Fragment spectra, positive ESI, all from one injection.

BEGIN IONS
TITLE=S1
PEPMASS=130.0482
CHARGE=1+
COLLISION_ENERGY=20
122.9615 7
101.0414 24
85.0479 45
84.0793 55
84.0432 100 C4H6NO+
68.9962 31 C3HO2+
56.0504 82 C3H6N+
46.0099 7
44.0475 34 C2H6N+
43.0535 38 C3H7+
43.0174 71 C2H3O+
END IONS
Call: Likely formula C5H7NO3 ([M+H]+, ion C5H8NO3+). RT = 2.4 min.
Possible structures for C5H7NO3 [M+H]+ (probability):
Pyroglutamic acid, O=C1CCC(C(=O)O)N1, p=0.18
beta-Ethynylserine, C#CC(O)C(N)C(=O)O, p=0.03
something else, p=0.79

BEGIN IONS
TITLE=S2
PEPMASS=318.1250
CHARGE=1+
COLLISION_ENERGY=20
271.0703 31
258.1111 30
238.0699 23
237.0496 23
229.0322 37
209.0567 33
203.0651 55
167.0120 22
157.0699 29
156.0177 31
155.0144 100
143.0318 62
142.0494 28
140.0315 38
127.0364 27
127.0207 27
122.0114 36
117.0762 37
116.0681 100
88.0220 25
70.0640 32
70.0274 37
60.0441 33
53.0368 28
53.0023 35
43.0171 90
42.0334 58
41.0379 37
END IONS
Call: By mass alone: 70.0640 C4H8N+, 70.0274 C3H4NO+, 60.0441 C2H6NO+, 43.0171 C2H3O+, 42.0334 C2H4N+, 41.0379 C3H5+. Often a marker: 70.0640 (proline immonium); isomers are possible. RT = 2.4 min

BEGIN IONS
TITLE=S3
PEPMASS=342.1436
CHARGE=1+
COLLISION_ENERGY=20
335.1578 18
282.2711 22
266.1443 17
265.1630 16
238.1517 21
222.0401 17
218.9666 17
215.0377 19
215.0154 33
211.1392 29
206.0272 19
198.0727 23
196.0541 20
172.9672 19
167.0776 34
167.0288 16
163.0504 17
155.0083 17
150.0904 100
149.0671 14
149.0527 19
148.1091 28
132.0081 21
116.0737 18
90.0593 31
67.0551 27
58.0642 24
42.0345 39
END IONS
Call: By mass alone: 67.0551 C5H7+, 58.0642 C3H8N+, 42.0345 C2H4N+. RT = 2.4 min

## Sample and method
Organism: Homo sapiens
Acquired on: Bruker TIMS tof MS
This injection: extract: FASP filtrate; material: urine; sample source: Urine; chromatography: Reversed phase; Bruker Intensity Solo 1.8 C18-2 (2.1 × 100 mm 1.8 μm 90 Å); factor: Metabolite peak Area
Study: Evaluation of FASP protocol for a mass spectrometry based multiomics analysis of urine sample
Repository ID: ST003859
